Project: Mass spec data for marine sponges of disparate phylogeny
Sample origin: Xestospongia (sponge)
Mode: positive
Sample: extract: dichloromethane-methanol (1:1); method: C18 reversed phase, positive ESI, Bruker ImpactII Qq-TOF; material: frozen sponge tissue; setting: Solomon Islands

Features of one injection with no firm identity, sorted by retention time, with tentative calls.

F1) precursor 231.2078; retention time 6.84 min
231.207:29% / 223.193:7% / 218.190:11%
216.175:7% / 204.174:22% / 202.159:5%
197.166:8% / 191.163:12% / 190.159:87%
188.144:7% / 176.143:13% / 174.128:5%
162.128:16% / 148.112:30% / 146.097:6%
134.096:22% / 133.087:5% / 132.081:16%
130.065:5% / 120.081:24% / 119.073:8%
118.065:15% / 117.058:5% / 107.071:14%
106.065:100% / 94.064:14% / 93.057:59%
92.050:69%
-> Unassigned.

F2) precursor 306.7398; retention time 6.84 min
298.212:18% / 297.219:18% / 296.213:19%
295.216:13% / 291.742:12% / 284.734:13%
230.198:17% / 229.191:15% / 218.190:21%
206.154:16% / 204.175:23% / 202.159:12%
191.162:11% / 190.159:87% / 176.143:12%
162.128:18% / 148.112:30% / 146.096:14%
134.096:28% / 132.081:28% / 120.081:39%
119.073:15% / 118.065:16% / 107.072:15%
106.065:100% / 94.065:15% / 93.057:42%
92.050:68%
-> Small ions: 106.065 C7H8N+, 94.065 C6H8N+, 92.050 C6H6N+.

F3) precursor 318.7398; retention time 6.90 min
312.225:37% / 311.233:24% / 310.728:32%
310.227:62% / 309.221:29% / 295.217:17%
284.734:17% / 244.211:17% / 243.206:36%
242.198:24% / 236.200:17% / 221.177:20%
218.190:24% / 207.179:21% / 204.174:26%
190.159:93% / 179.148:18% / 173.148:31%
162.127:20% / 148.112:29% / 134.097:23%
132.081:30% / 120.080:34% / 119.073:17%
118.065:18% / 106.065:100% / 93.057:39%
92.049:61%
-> Small ions: 118.065 C8H8N+, 106.065 C7H8N+, 92.049 C6H6N+.

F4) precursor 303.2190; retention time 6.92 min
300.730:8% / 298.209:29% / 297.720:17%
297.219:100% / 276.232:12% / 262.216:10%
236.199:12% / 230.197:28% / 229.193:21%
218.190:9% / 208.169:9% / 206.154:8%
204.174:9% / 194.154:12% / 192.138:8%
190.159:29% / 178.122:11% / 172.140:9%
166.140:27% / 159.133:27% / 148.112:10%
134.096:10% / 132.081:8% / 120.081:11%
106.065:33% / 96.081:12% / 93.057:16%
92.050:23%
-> Small ions: 148.112 C10H14N+, 134.096 C9H12N+, 132.081 C9H10N+, 120.081 C8H10N+, 106.065 C7H8N+, 96.081 C6H10N+, 92.050 C6H6N+.

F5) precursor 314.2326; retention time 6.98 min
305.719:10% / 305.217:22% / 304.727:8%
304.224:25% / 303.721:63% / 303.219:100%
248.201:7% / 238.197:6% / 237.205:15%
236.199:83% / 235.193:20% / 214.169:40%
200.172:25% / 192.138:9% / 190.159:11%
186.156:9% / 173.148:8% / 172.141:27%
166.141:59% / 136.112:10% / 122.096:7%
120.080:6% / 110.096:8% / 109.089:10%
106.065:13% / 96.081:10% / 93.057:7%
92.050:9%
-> Ion formula probably C17H32NO4+. This scan alone may not settle the call. Much of the strong signal is not assigned to this ion.

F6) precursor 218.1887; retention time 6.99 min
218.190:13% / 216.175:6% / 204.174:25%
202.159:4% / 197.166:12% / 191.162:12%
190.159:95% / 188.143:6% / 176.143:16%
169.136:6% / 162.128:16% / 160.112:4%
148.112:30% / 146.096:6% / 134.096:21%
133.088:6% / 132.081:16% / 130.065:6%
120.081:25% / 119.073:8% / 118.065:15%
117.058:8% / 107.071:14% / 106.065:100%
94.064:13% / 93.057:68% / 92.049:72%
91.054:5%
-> Likely formula C15H23N ([M+H]+, ion C15H24N+).
Peak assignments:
  91.054 C7H7+
  92.049 C6H6N+
  94.064 C6H8N+
  106.065 C7H8N+
  118.065 C8H8N+
  120.081 C8H10N+ (C7H14 lost)
  132.081 C9H10N+ (C6H14 lost)
  134.096 C9H12N+ (C6H12 lost)
  146.096 C10H12N+ (C5H12 lost)
  148.112 C10H14N+ (C5H10 lost)
  160.112 C11H14N+ (C4H10 lost)
  162.128 C11H16N+ (C4H8 lost)
  176.143 C12H18N+ (C3H6 lost)
  188.143 C13H18N+ (C2H6 lost)
  190.159 C13H20N+ (C2H4 lost)
  202.159 C14H20N+ (CH4 lost)
  204.174 C14H22N+ (CH2 lost)
  218.190 precursor

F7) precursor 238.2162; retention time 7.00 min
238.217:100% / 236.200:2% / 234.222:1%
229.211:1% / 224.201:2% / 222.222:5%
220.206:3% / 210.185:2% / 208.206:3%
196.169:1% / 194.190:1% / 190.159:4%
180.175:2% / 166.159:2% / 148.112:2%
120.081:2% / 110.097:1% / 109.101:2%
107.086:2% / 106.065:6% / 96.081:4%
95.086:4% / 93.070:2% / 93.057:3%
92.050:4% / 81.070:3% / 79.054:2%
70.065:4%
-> Likely formula C15H27NO ([M+H]+, ion C15H28NO+).
Peak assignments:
  70.065 C4H8N+
  79.054 C6H7+
  81.070 C6H9+
  92.050 C6H6N+
  93.070 C7H9+
  95.086 C7H11+
  96.081 C6H10N+
  106.065 C7H8N+
  107.086 C8H11+
  109.101 C8H13+
  110.097 C7H12N+
  120.081 C8H10N+
  166.159 C11H20N+ (C4H8O lost)
  180.175 C12H22N+ (C3H6O lost)
  190.159 C13H20N+ (C2H8O lost)
  194.190 C13H24N+ (C2H4O lost)
  196.169 C12H22NO+ (C3H6 lost)
  208.206 C14H26N+ (CH2O lost)
  210.185 C13H24NO+ (C2H4 lost)
  220.206 C15H26N+ (H2O lost)
  224.201 C14H26NO+ (CH2 lost)
  238.217 precursor

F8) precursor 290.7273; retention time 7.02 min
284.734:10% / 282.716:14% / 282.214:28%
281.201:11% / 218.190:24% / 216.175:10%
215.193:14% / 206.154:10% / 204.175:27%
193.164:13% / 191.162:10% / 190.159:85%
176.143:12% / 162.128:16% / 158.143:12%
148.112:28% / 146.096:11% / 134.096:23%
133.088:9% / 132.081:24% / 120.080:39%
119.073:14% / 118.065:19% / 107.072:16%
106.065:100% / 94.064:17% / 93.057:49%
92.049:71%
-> No annotation.

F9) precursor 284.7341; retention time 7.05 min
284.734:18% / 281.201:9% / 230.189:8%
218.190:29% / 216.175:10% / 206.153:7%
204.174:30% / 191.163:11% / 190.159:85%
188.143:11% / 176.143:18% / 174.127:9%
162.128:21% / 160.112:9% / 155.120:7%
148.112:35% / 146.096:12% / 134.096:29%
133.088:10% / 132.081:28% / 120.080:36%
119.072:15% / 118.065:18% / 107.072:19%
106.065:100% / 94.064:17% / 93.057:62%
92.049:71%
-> No confident match or formula.

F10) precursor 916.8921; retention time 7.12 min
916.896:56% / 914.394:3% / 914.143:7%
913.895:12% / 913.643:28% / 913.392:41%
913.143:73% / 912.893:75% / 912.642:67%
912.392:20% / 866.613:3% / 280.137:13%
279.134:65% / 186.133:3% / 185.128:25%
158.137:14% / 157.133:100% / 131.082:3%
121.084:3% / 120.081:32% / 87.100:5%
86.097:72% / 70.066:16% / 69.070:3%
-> Small ions: 120.081 C8H10N+, 86.097 C5H12N+, 70.066 C4H8N+.

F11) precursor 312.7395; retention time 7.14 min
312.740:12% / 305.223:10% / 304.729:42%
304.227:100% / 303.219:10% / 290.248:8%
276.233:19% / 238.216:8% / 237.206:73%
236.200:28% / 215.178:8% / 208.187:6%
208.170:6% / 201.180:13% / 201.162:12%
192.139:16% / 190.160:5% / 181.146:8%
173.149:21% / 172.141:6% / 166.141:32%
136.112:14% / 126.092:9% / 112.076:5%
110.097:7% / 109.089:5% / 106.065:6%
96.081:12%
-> Small ions: 110.097 C7H12N+, 106.065 C7H8N+, 96.081 C6H10N+.

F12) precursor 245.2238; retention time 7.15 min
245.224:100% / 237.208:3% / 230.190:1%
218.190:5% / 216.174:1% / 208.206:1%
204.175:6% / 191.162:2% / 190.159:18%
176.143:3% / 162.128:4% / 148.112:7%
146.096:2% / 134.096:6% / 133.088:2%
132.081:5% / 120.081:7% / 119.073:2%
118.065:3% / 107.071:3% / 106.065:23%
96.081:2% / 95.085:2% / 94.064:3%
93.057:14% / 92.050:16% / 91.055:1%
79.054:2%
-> Small ions: 95.085 C7H11+.

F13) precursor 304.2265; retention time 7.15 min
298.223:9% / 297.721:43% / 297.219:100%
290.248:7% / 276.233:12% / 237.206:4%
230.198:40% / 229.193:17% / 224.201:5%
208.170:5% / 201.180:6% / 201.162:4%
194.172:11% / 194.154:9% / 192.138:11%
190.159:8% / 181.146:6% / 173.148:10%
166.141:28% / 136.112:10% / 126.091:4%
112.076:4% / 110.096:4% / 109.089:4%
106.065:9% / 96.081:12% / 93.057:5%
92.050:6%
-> Neutral losses: CO to 276.233, C2H5NO2 to 229.193. Small ions: 136.112 C9H14N+, 106.065 C7H8N+, 96.081 C6H10N+, 92.050 C6H6N+.

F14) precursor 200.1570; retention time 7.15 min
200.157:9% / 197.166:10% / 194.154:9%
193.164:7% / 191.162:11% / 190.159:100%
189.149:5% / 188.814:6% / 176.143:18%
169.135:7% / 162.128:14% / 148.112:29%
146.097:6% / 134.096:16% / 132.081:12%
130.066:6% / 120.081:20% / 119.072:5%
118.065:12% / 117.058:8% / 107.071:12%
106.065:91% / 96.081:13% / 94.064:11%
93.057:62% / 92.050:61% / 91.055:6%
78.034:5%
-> Unknown.

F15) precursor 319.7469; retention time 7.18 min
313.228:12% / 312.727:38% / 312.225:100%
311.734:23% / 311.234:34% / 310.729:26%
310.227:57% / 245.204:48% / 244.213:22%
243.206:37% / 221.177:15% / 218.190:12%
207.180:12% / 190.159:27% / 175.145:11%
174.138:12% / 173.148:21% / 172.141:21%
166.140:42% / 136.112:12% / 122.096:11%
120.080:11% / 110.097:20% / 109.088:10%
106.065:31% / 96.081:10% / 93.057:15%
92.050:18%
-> Small ions: 110.097 C7H12N+, 106.065 C7H8N+, 96.081 C6H10N+, 92.050 C6H6N+.

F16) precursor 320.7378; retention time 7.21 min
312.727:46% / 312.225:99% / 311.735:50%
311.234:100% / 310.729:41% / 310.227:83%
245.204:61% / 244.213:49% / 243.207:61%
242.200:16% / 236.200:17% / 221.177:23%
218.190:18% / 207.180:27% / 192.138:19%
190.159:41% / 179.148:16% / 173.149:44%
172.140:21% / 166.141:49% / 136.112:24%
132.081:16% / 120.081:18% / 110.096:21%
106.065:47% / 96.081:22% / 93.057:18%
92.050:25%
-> Small ions: 120.081 C8H10N+, 110.096 C7H12N+, 106.065 C7H8N+, 96.081 C6H10N+, 92.050 C6H6N+.

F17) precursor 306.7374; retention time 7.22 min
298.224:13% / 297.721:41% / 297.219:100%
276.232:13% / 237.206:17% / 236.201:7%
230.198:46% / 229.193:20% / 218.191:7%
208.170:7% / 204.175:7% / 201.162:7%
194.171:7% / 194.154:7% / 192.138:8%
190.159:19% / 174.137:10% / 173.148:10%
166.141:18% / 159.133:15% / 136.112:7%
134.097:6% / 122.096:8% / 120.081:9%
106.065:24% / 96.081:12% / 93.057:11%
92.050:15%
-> Small ions: 106.065 C7H8N+, 96.081 C6H10N+, 92.050 C6H6N+.

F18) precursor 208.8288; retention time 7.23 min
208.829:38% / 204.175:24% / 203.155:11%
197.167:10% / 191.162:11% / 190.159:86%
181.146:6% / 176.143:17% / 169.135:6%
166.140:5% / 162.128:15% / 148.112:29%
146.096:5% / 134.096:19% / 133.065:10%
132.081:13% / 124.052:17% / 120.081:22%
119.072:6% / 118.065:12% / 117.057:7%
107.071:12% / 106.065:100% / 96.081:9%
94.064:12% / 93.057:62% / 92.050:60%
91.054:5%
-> No annotation.

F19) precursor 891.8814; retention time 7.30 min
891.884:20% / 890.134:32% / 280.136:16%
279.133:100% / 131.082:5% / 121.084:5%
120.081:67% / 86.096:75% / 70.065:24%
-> Small ions: 120.081 C8H10N+, 86.096 C5H12N+, 70.065 C4H8N+.
